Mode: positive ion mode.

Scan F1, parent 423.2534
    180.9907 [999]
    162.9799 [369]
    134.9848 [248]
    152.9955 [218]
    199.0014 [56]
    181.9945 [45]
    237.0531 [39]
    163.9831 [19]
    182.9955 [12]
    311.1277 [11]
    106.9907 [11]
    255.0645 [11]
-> [M+H]+ of C20H39O7P; best candidate, uncertain: dibutyl 2-dibutoxyphosphorylbutanedioate, CCCCOC(=O)CC(C(=O)OCCCC)P(=O)(OCCCC)OCCCC. Class: Organic phosphonic acids and derivatives. Eluted at 438 s.
Annotated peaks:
  180.9907 = C4H6O6P+
  162.9799 = C4H4O5P+
  152.9955 = C3H6O5P+
  134.9848 = C3H4O4P+
Chance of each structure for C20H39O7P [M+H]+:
  dibutyl 2-dibutoxyphosphorylbutanedioate, CCCCOC(=O)CC(C(=O)OCCCC)P(=O)(OCCCC)OCCCC, p=0.64
  none of these, p=0.36

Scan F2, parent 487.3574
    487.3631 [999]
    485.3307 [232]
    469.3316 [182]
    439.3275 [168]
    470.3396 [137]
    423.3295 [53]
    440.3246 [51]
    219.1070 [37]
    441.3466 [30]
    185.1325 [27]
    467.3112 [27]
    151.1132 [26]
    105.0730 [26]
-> Best ion formula, uncertain: C25H52NaO7+. Another ion of the same compound would help confirm this. Eluted at 452 s.

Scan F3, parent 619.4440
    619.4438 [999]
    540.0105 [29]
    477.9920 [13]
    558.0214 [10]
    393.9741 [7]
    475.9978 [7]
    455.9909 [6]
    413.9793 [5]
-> The ion is C31H64NaO10+. Another ion of the same compound would help confirm this. Eluted at 426 s.

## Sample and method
Organism or sample type: Homo sapiens
Mass spectrometer: maXis
Study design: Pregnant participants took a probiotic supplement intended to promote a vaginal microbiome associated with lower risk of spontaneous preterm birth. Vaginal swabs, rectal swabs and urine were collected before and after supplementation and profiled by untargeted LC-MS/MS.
Run details: material: rectal swab; method: C18 RP-UHPLC, positive, Bruker maXis Impact; treatment: after probiotic supplement; clinical group: pregnant
Title: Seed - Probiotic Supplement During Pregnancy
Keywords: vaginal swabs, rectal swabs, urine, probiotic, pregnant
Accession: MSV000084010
